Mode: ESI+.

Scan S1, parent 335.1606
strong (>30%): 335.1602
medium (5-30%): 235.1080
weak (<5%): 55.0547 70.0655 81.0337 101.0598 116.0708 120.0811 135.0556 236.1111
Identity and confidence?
Best ion formula, uncertain: C17H23N2O5+. This scan alone may not settle the call. Retention time: 2.3 min.
Peak formulas, by exact mass: 335.1602 C17H23N2O5+ (precursor); 235.1080 C12H15N2O3+; 135.0556 C7H7N2O+; 120.0811 C8H10N+; 116.0708 C5H10NO2+; 101.0598 C5H9O2+; 81.0337 C5H5O+; 70.0655 C4H8N+; 55.0547 C4H7+

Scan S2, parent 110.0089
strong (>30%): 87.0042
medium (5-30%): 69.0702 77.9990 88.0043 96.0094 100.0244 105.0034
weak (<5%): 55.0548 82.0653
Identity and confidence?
Probably not a sample metabolite as such: magnesium adduct ion, MgC3H4NO2+. Retention time: 2.4 min.

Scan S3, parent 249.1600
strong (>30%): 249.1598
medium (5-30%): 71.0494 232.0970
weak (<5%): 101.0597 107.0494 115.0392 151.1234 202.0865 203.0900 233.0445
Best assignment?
Best ion formula, uncertain: C14H21N2O2+. This scan alone may not settle the call. Retention time: 2.3 min.

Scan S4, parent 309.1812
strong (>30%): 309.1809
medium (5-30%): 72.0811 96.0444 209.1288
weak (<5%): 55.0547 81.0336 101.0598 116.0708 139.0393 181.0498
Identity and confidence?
Likely formula C16H24N2O4 ([M+H]+, ion C16H25N2O4+). Class: Carboxylic acids and derivatives. This scan alone may not settle the call. Retention time: 2.4 min.
Ranked candidates for C16H24N2O4 [M+H]+: CC(=O)NC(C(=O)NC(CO)Cc1ccc(O)cc1)C(C)C (in silico) 15%; none of these 85%
Peak formulas, by exact mass: 309.1809 C16H25N2O4+ (precursor); 209.1288 C11H17N2O2+; 181.0498 C9H9O4+; 139.0393 C7H7O3+; 116.0708 C5H10NO2+; 101.0598 C5H9O2+; 96.0444 C5H6NO+; 81.0336 C5H5O+; 72.0811 C4H10N+; 55.0547 C4H7+

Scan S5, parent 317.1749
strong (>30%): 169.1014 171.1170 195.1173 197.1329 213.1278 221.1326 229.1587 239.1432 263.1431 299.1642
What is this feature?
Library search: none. No formula scored well. Losses from the precursor: H2O to 299.1642, 3 H2O to 263.1431, C6H10O4 to 171.1170. By mass alone: 171.1170 C13H15+, 169.1014 C13H13+. Retention time: 2.4 min.

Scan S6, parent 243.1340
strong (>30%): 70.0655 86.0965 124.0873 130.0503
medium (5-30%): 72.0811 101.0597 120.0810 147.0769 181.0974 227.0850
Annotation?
Likely formula C11H18N2O4 ([M+H]+, ion C11H19N2O4+). Class: Carboxylic acids and derivatives. Retention time: 2.4 min.
Peak formulas, by exact mass: 181.0974 C9H13N2O2+ (C2H6O2 lost); 147.0769 C5H11N2O3+ (C6H8O lost); 130.0503 C5H8NO3+; 120.0810 C8H10N+; 101.0597 C5H9O2+; 86.0965 C5H12N+; 72.0811 C4H10N+; 70.0655 C4H8N+

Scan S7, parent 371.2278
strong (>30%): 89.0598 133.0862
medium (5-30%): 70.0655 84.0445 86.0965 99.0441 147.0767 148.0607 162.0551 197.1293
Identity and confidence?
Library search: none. No formula scored well. By mass alone: 148.0607 C5H10NO4+, 147.0767 C5H11N2O3+, 133.0862 C6H13O3+, 99.0441 C5H7O2+, 89.0598 C4H9O2+, 86.0965 C5H12N+, 84.0445 C4H6NO+, 70.0655 C4H8N+. Often a marker: 133.0862 (polyethylene glycol unit), 89.0598 (polyethylene glycol unit), 86.0965 (leucine or isoleucine immonium); isomers are possible. Retention time: 2.4 min.

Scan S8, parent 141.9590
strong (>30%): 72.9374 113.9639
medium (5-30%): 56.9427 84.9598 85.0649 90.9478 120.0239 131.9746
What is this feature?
Reads as inorganic or metal-containing ion. Retention time: 2.2 min.

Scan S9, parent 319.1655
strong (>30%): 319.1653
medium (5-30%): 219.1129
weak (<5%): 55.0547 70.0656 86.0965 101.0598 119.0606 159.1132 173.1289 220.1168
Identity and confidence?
Best ion formula, uncertain: C17H23N2O4+. Retention time: 2.2 min.
Ranked candidates for C17H23N2O4 [M]+: O=C(O)CCCCn1c[n+](CCCCC(=O)O)c2ccccc21 (in silico) 15%; none of these 85%
Peak formulas, by exact mass: 319.1653 C17H23N2O4+ (precursor); 219.1129 C12H15N2O2+; 173.1289 C8H17N2O2+; 159.1132 C7H15N2O2+; 119.0606 C7H7N2+; 101.0598 C5H9O2+; 86.0965 C5H12N+; 70.0656 C4H8N+; 55.0547 C4H7+

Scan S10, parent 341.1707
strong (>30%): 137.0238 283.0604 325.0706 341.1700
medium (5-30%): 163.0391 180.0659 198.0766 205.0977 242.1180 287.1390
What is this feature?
Likely formula C16H24N2O6 ([M+H]+, ion C16H25N2O6+). This scan alone may not settle the call. Retention time: 2.2 min.
Peak formulas, by exact mass: 341.1700 C16H25N2O6+ (precursor); 287.1390 C16H19N2O3+ (3 H2O lost); 242.1180 C15H16NO2+ (CH9NO4 lost); 205.0977 C11H13N2O2+; 198.0766 C9H12NO4+; 180.0659 C9H10NO3+; 163.0391 C9H7O3+; 137.0238 C7H5O3+

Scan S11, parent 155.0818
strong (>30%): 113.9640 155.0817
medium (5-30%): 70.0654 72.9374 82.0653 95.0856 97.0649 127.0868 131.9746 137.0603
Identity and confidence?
Likely formula C7H10N2O2 ([M+H]+, ion C7H11N2O2+). Retention time: 2.2 min.

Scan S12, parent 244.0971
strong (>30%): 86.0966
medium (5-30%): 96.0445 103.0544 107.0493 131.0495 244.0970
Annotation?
Best ion formula, uncertain: C14H14NO3+. Retention time: 2.2 min.

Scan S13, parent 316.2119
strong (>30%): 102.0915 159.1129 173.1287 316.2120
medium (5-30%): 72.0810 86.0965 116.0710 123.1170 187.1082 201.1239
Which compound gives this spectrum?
Best ion formula, uncertain: C16H30NO5+. Retention time: 2.1 min.
Ranked candidates for C16H29NO5 [M+H]+: COC(=O)CCC(=O)OCCN1C(C)(C)CC(O)CC1(C)C 24%; CC1(C)CC(OC(=O)CCCC(=O)O)CC(C)(C)N1CCO (in silico) 5%; C=C(CC(=O)OC)OOCCN1C(C)(C)CC(O)CC1(C)C 4%; none of these 67%
Peak formulas, by exact mass: 316.2120 C16H30NO5+ (precursor); 123.1170 C9H15+; 116.0710 C5H10NO2+; 102.0915 C5H12NO+; 86.0965 C5H12N+; 72.0810 C4H10N+

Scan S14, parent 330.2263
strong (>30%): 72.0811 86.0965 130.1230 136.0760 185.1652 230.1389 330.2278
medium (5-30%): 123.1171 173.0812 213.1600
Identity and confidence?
Best ion formula, uncertain: C17H32NO5+. This scan alone may not settle the call. Retention time: 2.4 min.
Peak formulas, by exact mass: 330.2278 C17H32NO5+ (precursor); 230.1389 C11H20NO4+; 173.0812 C8H13O4+; 136.0760 C8H10NO+; 130.1230 C7H16NO+; 123.1171 C9H15+; 86.0965 C5H12N+; 72.0811 C4H10N+

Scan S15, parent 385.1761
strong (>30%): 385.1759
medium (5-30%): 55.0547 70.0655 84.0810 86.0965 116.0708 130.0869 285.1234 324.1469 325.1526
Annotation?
Best ion formula, uncertain: C21H25N2O5+. Retention time: 2.2 min.
Ranked candidates: (4-oxo-3-phenoxychromen-7-yl) 2-amino-3-methylpentanoate, CCC(C)C(N)C(=O)Oc1ccc2c(=O)c(Oc3ccccc3)coc2c1 as [M+NH4]+ 12%; CCC1COc2cc(C(=O)OC)ccc2CN1C(=O)Nc1ccc(OC)cc1 as [M+H]+ 6%; none of these 82%
Peak formulas, by exact mass: 385.1759 C21H25N2O5+ (precursor); 324.1469 C19H20N2O3+•; 285.1234 C16H17N2O3+; 130.0869 C6H12NO2+; 116.0708 C5H10NO2+; 86.0965 C5H12N+; 84.0810 C5H10N+; 70.0655 C4H8N+; 55.0547 C4H7+

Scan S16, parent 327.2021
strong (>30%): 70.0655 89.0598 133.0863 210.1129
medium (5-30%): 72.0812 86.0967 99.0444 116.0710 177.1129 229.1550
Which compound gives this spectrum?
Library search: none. No formula scored well. By mass alone: 133.0863 C6H13O3+, 116.0710 C5H10NO2+, 99.0444 C5H7O2+, 89.0598 C4H9O2+, 86.0967 C5H12N+, 72.0812 C4H10N+, 70.0655 C4H8N+. Often a marker: 133.0863 (polyethylene glycol unit), 89.0598 (polyethylene glycol unit), 70.0655 (proline immonium); isomers are possible. Retention time: 2.2 min.

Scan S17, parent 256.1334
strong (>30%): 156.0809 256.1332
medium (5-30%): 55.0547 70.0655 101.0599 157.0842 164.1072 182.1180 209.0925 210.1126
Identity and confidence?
Likely formula C16H18NO2 ([M]+, ion C16H18NO2+). Class: Pyridines and derivatives. Retention time: 2.4 min.
Ranked candidates for C16H18NO2 [M]+: O=C(O)CCCC[n+]1ccc(-c2ccccc2)cc1 (in silico) 20%; none of these 80%
Peak formulas, by exact mass: 256.1332 C16H18NO2+ (precursor); 164.1072 C10H14NO+ (C6H4O lost); 156.0809 C11H10N+; 101.0599 C5H9O2+; 70.0655 C4H8N+; 55.0547 C4H7+

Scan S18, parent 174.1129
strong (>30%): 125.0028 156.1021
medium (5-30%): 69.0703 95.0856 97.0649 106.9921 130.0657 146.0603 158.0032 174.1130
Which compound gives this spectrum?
Likely formula C8H15NO3 ([M+H]+, ion C8H16NO3+). Retention time: 2.2 min.
Peak formulas, by exact mass: 174.1130 C8H16NO3+ (precursor); 156.1021 C8H14NO2+ (H2O lost); 97.0649 C6H9O+ (C2H7NO2 lost); 95.0856 C7H11+ (CH5NO3 lost); 69.0703 C5H9+

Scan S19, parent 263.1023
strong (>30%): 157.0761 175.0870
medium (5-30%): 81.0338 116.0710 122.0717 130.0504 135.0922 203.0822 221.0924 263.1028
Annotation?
Best ion formula, uncertain: C13H15N2O4+. This scan alone may not settle the call. Retention time: 2.2 min.
Ranked candidates for C13H14N2O4 [M+H]+: CC(=O)N1C(C(=O)O)CC2(O)c3ccccc3NC12 22%; 2-acetamido-3-(2-oxo-1,3-dihydroindol-3-yl)propanoic acid, CC(=O)NC(CC1C(=O)Nc2ccccc21)C(=O)O 9%; none of these 69%
Peak formulas, by exact mass: 263.1028 C13H15N2O4+ (precursor); 221.0924 C11H13N2O3+ (C2H2O lost); 203.0822 C11H11N2O2+ (C2H4O2 lost); 175.0870 C10H11N2O+ (C3H4O3 lost); 157.0761 C10H9N2+; 135.0922 C8H11N2+; 130.0504 C5H8NO3+; 116.0710 C5H10NO2+; 81.0338 C5H5O+

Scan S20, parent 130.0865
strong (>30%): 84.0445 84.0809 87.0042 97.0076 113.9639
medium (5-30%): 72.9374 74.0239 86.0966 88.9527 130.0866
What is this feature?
Likely formula C6H11NO2 ([M+H]+, ion C6H12NO2+). Some main peaks are unassigned, so the spectrum may be mixed. Retention time: 2.4 min.

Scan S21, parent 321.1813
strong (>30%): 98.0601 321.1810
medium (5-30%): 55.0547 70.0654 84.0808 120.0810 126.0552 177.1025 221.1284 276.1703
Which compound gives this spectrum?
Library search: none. Candidate ion formulas, none certain: C17H25N2O4+ (87% of fragment height). Under C17H25N2O4+: main product ions: 221.1284 C12H17N2O2+, 177.1025 C10H13N2O+, 126.0552 C6H8NO2+, 120.0810 C8H10N+, 98.0601 C5H8NO+, 84.0808 C5H10N+, 70.0654 C4H8N+, 55.0547 C4H7+. Retention time: 2.3 min.

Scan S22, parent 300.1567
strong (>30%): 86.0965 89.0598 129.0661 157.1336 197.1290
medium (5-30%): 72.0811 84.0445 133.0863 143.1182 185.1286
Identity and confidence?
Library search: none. No formula scored well. By mass alone: 157.1336 C8H17N2O+, 143.1182 C7H15N2O+, 133.0863 C6H13O3+, 129.0661 C5H9N2O2+, 89.0598 C4H9O2+, 86.0965 C5H12N+, 84.0445 C4H6NO+, 72.0811 C4H10N+. Often a marker: 133.0863 (polyethylene glycol unit), 89.0598 (polyethylene glycol unit), 86.0965 (leucine or isoleucine immonium); isomers are possible. Retention time: 2.1 min.

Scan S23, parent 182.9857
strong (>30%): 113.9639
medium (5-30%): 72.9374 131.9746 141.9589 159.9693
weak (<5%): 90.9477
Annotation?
Reads as inorganic or metal-containing ion. Retention time: 2.1 min.

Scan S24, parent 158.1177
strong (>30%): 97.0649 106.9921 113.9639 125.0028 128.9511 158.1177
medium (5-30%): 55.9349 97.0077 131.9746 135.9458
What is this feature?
Ion formula C8H16NO2+; adduct and structure open. Some main peaks are unassigned, so the spectrum may be mixed. Retention time: 2.1 min.

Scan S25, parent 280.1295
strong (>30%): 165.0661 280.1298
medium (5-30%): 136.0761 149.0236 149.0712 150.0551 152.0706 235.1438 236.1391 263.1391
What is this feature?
Best ion formula, uncertain: C13H18N3O4+. The call may need more than this one scan. Retention time: 2.2 min.
Ranked candidates for C13H17N3O4 [M+H]+: asparaginyl-phenylalanine, NC(=O)CC(N)C(=O)NC(Cc1ccccc1)C(=O)O 25%; NC(=O)C(Cc1ccccc1)NC(=O)C(N)CC(=O)O 4%; none of these 71%
Peak formulas, by exact mass: 280.1298 C13H18N3O4+ (precursor); 236.1391 C12H18N3O2+ (CO2 lost); 165.0661 C8H9N2O2+; 152.0706 C8H10NO2+; 150.0551 C8H8NO2+; 149.0712 C8H9N2O+; 149.0236 C8H5O3+; 136.0761 C8H10NO+

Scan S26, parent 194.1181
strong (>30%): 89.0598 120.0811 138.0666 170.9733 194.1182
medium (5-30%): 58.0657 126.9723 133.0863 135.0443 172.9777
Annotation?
Best ion formula, uncertain: C11H16NO2+. Retention time: 2.4 min.
Peak formulas, by exact mass: 194.1182 C11H16NO2+ (precursor); 135.0443 C8H7O2+ (C3H9N lost); 120.0811 C8H10N+ (C3H6O2 lost); 58.0657 C3H8N+

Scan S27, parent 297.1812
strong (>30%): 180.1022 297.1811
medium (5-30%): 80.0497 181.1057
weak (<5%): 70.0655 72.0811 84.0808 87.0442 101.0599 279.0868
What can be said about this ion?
Best ion formula, uncertain: C15H25N2O4+. This scan alone may not settle the call. Retention time: 2.3 min.
Peak formulas, by exact mass: 297.1811 C15H25N2O4+ (precursor); 180.1022 C10H14NO2+; 101.0599 C5H9O2+; 87.0442 C4H7O2+; 84.0808 C5H10N+; 80.0497 C5H6N+; 72.0811 C4H10N+; 70.0655 C4H8N+

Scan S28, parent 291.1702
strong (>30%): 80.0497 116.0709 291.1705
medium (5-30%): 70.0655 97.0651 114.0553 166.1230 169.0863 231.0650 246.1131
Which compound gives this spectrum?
Likely formula C16H23N2O3 ([M]+, ion C16H23N2O3+). Class: Carboxylic acids and derivatives. Retention time: 2.1 min.
Ranked candidates for C16H23N2O3 [M]+: O=C(O)C1CCCN1C(=O)CCCCC[n+]1ccccc1 (in silico) 22%; none of these 78%
Peak formulas, by exact mass: 291.1705 C16H23N2O3+ (precursor); 246.1131 C14H16NO3+ (C2H7N lost); 169.0863 C9H13O3+; 166.1230 C10H16NO+; 116.0709 C5H10NO2+; 114.0553 C5H8NO2+; 97.0651 C6H9O+; 80.0497 C5H6N+; 70.0655 C4H8N+

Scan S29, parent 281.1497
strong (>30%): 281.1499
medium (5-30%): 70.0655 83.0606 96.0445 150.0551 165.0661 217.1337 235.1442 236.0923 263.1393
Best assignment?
[M+H]+ of C14H20N2O4; a weak lead is CCC(C)C(N=Cc1c(CO)cnc(C)c1O)C(=O)O or something close to it. Retention time: 2.1 min.
Ranked candidates for C14H20N2O4 [M+H]+: CCC(C)C(N=Cc1c(CO)cnc(C)c1O)C(=O)O 35%; Cc1ncc(CO)c(C=NC(CC(C)C)C(=O)O)c1O 13%; Cc1ncc(CO)c(C=NCCCCCC(=O)O)c1O 4%; none of these 48%
Peak formulas, by exact mass: 281.1499 C14H21N2O4+ (precursor); 263.1393 C14H19N2O3+ (H2O lost); 236.0923 C12H14NO4+ (C2H7N lost); 235.1442 C13H19N2O2+ (CH2O2 lost); 217.1337 C13H17N2O+ (CH2O2 + H2O lost); 165.0661 C8H9N2O2+; 150.0551 C8H8NO2+; 96.0445 C5H6NO+; 83.0606 C4H7N2+; 70.0655 C4H8N+

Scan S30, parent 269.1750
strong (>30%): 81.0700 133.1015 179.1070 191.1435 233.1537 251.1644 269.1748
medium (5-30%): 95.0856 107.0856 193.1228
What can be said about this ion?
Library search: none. No formula scored well. Losses from the precursor: H2O to 251.1644, 2 H2O to 233.1537. By mass alone: 133.1015 C10H13+, 107.0856 C8H11+, 95.0856 C7H11+, 81.0700 C6H9+. Retention time: 2.3 min.

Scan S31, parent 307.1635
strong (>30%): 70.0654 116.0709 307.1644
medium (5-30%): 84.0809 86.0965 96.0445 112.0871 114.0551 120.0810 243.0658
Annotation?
Best ion formula, uncertain: C14H24N2NaO4+. This ion alone may not settle the call. Retention time: 2.2 min.
Peak formulas, by exact mass: 307.1644 C14H24N2NaO4+ (precursor); 120.0810 C8H10N+; 116.0709 C5H10NO2+; 114.0551 C5H8NO2+; 96.0445 C5H6NO+; 86.0965 C5H12N+; 84.0809 C5H10N+; 70.0654 C4H8N+

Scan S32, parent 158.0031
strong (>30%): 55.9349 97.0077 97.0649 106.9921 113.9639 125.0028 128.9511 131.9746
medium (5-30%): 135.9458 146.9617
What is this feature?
Reads as inorganic or metal-containing ion. Retention time: 2.1 min.

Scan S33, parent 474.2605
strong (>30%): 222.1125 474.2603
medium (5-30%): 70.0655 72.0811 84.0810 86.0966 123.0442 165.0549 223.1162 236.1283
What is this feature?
[M+H]+ of C25H35N3O6, probably Di-dihydrocaffeoyl spermidine, O=C(CCc1ccc(O)c(O)c1)NCCCCNCCCNC(=O)CCc1ccc(O)c(O)c1. Class: Phenols. Retention time: 2.4 min.
Ranked candidates for C25H35N3O6 [M+H]+: Di-dihydrocaffeoyl spermidine, O=C(CCc1ccc(O)c(O)c1)NCCCCNCCCNC(=O)CCc1ccc(O)c(O)c1 76%; NCCCCN(CCCNC(=O)CCc1ccc(O)c(O)c1)C(=O)CCc1ccc(O)c(O)c1 6%; NCCCNCCCCN(C(=O)CCc1ccc(O)c(O)c1)C(=O)CCc1ccc(O)c(O)c1 3%; NCCCN(CCCCNC(=O)CCc1ccc(O)c(O)c1)C(=O)CCc1ccc(O)c(O)c1 3%; none of these 12%
Peak formulas, by exact mass: 474.2603 C25H36N3O6+ (precursor); 236.1283 C13H18NO3+ from *CCCCNC(=O)CCc1ccc(O)c(O)c1; 222.1125 C12H16NO3+ from *CCCNC(=O)CCc1ccc(O)c(O)c1; 165.0549 C9H9O3+ from *C(=O)CCc1ccc(O)c(O)c1; 123.0442 C7H7O2+ from *Cc1ccc(O)c(O)c1; 86.0966 C5H12N+; 84.0810 C5H10N+; 72.0811 C4H10N+; 70.0655 C4H8N+

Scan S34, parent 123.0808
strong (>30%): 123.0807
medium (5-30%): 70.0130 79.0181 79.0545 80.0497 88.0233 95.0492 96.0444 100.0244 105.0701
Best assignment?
Likely formula C8H10O ([M+H]+, ion C8H11O+). Retention time: 2.2 min.
